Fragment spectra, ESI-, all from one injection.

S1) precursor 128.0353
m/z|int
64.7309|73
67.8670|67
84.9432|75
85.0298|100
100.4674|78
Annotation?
Best ion formula, uncertain: C5H6NO3-. This scan alone may not settle the call. Some main peaks are unassigned, so the spectrum may be mixed. RT 435 s. CE 40.

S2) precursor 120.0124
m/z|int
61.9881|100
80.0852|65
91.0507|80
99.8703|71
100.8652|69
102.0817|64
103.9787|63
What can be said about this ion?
Best ion formula, uncertain: C3H6NO2S-. Some main peaks are unassigned, so the spectrum may be mixed. RT 434 s. CE 40.

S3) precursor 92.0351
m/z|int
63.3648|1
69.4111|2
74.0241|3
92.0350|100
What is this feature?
Best ion formula, uncertain: C2H6NO3-. This scan alone may not settle the call. RT 442 s. CE 40.

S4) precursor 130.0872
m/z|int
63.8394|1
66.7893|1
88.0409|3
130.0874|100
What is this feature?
Composition C6H12NO2-; not identified further. This scan alone may not settle the call. RT 440 s. CE 40.

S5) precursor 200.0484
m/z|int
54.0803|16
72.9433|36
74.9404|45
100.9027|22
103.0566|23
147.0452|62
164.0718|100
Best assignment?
Best ion formula, uncertain: C9H11ClNO2-. RT 433 s. CE 40.

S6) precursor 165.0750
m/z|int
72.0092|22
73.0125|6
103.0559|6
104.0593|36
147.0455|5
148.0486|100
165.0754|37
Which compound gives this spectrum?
Best ion formula, uncertain: C9H10NO2-. The selected precursor is its M+1 isotope peak. RT 445 s. CE 40.

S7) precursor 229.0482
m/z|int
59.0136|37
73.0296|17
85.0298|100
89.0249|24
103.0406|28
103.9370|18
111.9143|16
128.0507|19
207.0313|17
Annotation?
C7H14ClO6-; most likely C7H14O6 as [M+Cl]-. No structure assigned. This ion alone may not settle the call. RT 443 s. CE 40.

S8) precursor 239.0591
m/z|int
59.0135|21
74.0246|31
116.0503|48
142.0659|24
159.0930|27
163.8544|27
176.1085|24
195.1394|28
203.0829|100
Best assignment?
[M+Cl]- of C11H12N2O2, probably Tryptophan, NC(Cc1c[nH]c2ccccc12)C(=O)O. Likely class: Indoles and derivatives. This ion alone may not settle the call. RT 435 s. CE 40.

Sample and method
Source: Mus musculus
Instrument: Thermo Q Exactive Orbitrap
Strain: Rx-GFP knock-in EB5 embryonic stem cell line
Genotype: wild type
Treatment: none (no isotopic labeling)
Extract: 80% methanol
Material: embryonic stem cell derived eye organoids
Sample: chromatography: HILIC; XBridge BEH Amide (100 x 3.0mm, 3.5um)
Dataset: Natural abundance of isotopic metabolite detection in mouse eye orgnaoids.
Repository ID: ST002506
